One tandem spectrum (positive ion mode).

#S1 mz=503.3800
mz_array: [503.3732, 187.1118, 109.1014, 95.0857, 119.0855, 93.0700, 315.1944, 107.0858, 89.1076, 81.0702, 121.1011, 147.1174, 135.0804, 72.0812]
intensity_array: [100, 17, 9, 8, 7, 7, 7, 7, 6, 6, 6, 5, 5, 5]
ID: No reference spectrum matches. Tentative formulas, best first: C25H51N4O6+, score 0.13. Low-mass fragments fit 147.1174 C11H15+, 121.1011 C9H13+, 119.0855 C9H11+, 109.1014 C8H13+, 107.0858 C8H11+, 95.0857 C7H11+, 93.0700 C7H9+, 89.1076 C4H13N2+, 81.0702 C6H9+, 72.0812 C4H10N+. Elutes at 4.8 min.

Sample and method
Organism: Rattus norvegicus
Acquired on: Q Exactive
Study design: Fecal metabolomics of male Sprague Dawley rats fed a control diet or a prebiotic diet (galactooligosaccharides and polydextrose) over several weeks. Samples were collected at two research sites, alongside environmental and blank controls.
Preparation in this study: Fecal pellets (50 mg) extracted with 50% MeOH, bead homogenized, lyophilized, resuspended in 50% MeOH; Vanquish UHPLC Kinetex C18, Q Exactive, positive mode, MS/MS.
Sample metadata: material: feces
Title: ONR RatStudy
Repository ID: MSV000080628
